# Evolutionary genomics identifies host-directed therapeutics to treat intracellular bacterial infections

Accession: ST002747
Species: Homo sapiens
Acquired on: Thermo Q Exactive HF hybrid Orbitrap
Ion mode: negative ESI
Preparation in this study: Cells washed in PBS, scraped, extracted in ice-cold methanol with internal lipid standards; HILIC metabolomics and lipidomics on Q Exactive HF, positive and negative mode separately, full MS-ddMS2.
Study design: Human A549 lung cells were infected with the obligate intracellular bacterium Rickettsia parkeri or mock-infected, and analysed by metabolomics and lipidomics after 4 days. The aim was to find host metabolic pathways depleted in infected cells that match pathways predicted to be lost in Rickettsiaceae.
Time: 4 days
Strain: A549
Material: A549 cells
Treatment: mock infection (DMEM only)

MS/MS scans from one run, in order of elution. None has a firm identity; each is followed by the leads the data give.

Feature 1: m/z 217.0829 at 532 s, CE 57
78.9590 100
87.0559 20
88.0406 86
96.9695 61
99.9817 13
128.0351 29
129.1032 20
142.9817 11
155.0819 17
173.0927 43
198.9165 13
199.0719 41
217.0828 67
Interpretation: Composition C8H13N2O5-; not identified further. Likely class: Carboxylic acids and derivatives. Estimated probability 1.00. The spectrum may be mixed.
Peak formulas, by exact mass: 87.0559 C3H7N2O-; 88.0406 C3H6NO2-; 128.0351 C5H6NO3- (C3H7NO2 lost); 129.1032 C6H13N2O- (C2O4 lost); 155.0819 C7H11N2O2- (CH2O3 lost); 173.0927 C7H13N2O3- (CO2 lost); 199.0719 C8H11N2O4- (H2O lost); 217.0828 precursor

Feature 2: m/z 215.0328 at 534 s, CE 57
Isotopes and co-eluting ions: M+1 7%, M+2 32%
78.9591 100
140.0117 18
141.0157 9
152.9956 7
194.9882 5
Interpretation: Tentative composition C5H12O7P-. Estimated probability 0.67.
Peak formulas, by exact mass: 78.9591 O3P-; 152.9956 C3H6O5P- (C2H6O2 lost)
Structure candidates for C5H13O7P [M-H]-, most likely first: 2,3-dihydroxypropyl 2-hydroxyethyl hydrogen phosphate, O=P(O)(OCCO)OCC(O)CO (0.09); [2-hydroxy-3-(2-hydroxyethoxy)propyl] dihydrogen phosphate, O=P(O)(O)OCC(O)COCCO (0.05); 2-C-Methylerythritol 4-phosphate, CC(O)(CO)C(O)COP(=O)(O)O (0.04); none of these (0.82)

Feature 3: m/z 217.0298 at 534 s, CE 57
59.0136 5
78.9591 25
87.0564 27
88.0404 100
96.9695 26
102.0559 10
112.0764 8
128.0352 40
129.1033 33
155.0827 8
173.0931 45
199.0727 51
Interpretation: Composition C5H12O7P-; not identified further. What was isolated is the M+2 isotope of that ion. The spectrum may be mixed.

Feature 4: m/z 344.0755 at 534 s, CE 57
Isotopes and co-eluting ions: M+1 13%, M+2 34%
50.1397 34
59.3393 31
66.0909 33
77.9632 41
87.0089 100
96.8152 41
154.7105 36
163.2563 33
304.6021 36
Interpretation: Tentative composition C11H19ClNO9-. Much of the strong signal is not assigned to this ion.

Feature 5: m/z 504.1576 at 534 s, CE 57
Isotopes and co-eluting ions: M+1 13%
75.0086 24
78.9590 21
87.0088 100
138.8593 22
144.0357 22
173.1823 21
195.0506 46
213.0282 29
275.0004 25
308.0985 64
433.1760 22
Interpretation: No confident formula. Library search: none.

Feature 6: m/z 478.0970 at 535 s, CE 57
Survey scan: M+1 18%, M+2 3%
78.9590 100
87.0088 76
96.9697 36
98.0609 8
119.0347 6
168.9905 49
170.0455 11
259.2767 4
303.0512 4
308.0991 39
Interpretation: Candidate ion formulas, none certain: C14H25NO15P- (score 0.90, explains 81%). The first would be C14H26NO15P as [M-H]-. If C14H25NO15P-: peaks explained: 308.0991 C11H18NO9-, 170.0455 C7H8NO4-, 168.9905 C3H6O6P-, 119.0347 C4H7O4-, 98.0609 C5H8NO-, 96.9697 H2O4P-, 87.0088 C3H3O3-, 78.9590 O3P-. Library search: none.

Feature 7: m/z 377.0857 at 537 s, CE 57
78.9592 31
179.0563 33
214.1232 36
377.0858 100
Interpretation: Tentative composition C11H22O12P-. Estimated probability 0.54.
Peak formulas, by exact mass: 78.9592 O3P-; 179.0563 C6H11O6-; 377.0858 precursor
Structure candidates for C11H23O12P [M-H]-, most likely first: alpha-Rhap-(1->4)-ribitol-5-phosphate, CC1OC(OC(COP(=O)(O)O)C(O)C(O)CO)C(O)C(O)C1O (0.22); none of these (0.78)

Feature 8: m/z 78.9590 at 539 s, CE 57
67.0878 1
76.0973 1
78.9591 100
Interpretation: Tentative composition O3P-. May be an in-source fragment.
